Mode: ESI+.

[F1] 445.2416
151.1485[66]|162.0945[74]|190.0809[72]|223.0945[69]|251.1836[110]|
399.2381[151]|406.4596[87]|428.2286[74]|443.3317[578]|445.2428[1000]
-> By mass alone: 151.1485 C11H19+. Observed at 9.3 min.

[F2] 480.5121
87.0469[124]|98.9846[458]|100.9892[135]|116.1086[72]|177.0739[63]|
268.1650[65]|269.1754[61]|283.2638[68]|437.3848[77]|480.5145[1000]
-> Ion formula probably C32H66NO+. This scan alone may not settle the call. Observed at 9.4 min.

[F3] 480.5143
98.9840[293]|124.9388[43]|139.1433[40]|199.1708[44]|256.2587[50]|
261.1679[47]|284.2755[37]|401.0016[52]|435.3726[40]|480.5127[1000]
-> Ion formula probably C32H66NO+. This scan alone may not settle the call. Observed at 9.4 min.

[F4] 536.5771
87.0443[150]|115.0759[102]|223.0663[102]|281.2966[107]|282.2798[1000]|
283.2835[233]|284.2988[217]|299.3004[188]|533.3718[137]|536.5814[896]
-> By mass alone: 115.0759 C6H11O2+, 87.0443 C4H7O2+. Observed at 9.4 min.

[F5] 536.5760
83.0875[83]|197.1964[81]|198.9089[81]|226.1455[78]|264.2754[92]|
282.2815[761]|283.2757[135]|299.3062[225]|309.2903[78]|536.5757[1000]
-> Ion formula probably C36H74NO+. This scan alone may not settle the call. Observed at 9.5 min.

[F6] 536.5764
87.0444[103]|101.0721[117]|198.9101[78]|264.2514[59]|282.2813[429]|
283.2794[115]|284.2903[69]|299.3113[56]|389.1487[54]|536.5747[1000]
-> Ion formula probably C36H74NO+. This scan alone may not settle the call. Observed at 9.5 min.

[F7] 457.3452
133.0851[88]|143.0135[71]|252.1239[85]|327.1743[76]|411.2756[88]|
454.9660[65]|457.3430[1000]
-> Ion formula probably C28H45N2O3+. This scan alone may not settle the call. Observed at 9.5 min.
Annotated peaks: 411.2756 C26H37NO3+•; 457.3430 precursor

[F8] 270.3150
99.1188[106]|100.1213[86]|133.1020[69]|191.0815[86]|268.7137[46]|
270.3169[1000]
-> The ion is C18H40N+. Observed at 9.5 min.

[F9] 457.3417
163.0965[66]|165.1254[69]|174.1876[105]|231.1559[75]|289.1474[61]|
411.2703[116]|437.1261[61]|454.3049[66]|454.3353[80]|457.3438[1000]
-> Ion formula probably C28H45N2O3+. This scan alone may not settle the call. Observed at 9.6 min.

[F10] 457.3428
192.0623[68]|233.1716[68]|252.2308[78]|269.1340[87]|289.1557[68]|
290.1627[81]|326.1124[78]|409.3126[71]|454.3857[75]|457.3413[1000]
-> Ion formula probably C28H45N2O3+. This scan alone may not settle the call. Observed at 9.6 min.

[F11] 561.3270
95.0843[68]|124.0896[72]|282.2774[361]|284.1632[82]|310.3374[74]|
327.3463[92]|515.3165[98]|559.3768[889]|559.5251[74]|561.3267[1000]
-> Not annotated. Observed at 9.6 min.

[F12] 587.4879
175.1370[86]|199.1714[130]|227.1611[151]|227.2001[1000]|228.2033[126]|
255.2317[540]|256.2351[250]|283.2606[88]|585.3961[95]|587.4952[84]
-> Ion formula probably C34H67O7+. This scan alone may not settle the call. Observed at 9.6 min.
Annotated peaks: 227.2001 C14H27O2+; 255.2317 C16H31O2+

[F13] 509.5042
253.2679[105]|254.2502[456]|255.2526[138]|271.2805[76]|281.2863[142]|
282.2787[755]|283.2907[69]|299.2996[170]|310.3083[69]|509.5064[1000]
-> Ion formula probably C32H65N2O2+. Observed at 9.7 min.

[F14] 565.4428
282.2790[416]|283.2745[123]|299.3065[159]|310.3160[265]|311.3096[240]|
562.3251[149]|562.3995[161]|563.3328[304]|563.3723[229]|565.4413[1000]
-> Ion formula probably C32H62NaO6+. This ion alone may not settle the call. Much of the strong signal is not assigned to this ion. Observed at 9.7 min.

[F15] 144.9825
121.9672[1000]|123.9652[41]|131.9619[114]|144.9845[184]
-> Reads as inorganic or metal-containing ion. Observed at 9.8 min.

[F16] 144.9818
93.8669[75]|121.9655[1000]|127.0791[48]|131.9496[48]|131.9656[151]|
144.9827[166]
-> Ion formula probably C2H7ClO3P+. Much of the strong signal is not assigned to this ion. Observed at 9.8 min.

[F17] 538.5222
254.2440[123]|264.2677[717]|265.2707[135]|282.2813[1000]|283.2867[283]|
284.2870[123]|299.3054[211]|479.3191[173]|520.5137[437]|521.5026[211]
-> Ion formula probably C34H68NO3+. Observed at 9.9 min.

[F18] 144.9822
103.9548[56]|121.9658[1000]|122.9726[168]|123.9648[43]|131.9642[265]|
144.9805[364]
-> Reads as inorganic or metal-containing ion. Observed at 9.9 min.

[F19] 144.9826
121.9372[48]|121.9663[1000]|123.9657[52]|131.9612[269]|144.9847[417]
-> Reads as inorganic or metal-containing ion. Observed at 9.9 min.

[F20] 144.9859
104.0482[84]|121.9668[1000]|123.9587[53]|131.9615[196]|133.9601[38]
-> Ion formula probably C5H2N2NaS+. Much of the strong signal is not assigned to this ion. Observed at 9.9 min.

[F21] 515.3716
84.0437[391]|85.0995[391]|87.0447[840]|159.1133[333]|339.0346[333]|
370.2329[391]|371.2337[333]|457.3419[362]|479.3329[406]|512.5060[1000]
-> By mass alone: 87.0447 C4H7O2+, 84.0437 C4H6NO+. Observed at 9.9 min.

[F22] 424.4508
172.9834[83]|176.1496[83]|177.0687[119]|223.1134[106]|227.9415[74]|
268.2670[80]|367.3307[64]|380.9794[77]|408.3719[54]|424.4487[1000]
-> Ion formula probably C28H58NO+. This scan alone may not settle the call. Observed at 9.9 min.

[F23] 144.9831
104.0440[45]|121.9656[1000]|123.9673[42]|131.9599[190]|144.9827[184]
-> Ion formula probably C5H2N2NaS+. This scan alone may not settle the call. Much of the strong signal is not assigned to this ion. Observed at 9.9 min.

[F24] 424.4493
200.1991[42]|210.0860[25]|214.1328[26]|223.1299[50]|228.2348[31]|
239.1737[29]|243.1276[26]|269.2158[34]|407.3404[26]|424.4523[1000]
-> Ion formula probably C28H58NO+. This scan alone may not settle the call. Observed at 9.9 min.

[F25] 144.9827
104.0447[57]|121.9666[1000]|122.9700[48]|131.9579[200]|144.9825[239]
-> Ion formula probably C5H2N2NaS+. This scan alone may not settle the call. Much of the strong signal is not assigned to this ion. Observed at 9.9 min.

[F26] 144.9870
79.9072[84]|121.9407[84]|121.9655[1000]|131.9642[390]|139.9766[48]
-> Reads as inorganic or metal-containing ion. This scan alone may not settle the call. Observed at 10.0 min.

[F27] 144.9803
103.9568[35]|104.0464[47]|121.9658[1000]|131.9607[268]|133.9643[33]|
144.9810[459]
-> Reads as inorganic or metal-containing ion. Observed at 10.0 min.

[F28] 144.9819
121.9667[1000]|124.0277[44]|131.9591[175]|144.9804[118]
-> Ion formula probably C2H7ClO3P+. Much of the strong signal is not assigned to this ion. Observed at 10.0 min.

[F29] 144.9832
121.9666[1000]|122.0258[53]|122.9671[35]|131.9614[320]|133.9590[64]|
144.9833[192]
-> Ion formula probably C5H2N2NaS+. Much of the strong signal is not assigned to this ion. Observed at 10.1 min.

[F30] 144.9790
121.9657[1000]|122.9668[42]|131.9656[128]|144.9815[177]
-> Reads as inorganic or metal-containing ion. This scan alone may not settle the call. Observed at 10.1 min.

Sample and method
Organism or sample type: Homo sapiens
MS platform: maXis impact HD
Material: stool (fecal swab)
Extract: 90% ethanol-water
Method: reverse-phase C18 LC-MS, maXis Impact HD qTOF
Data set: American Gut Phase 1 - Metabolomics
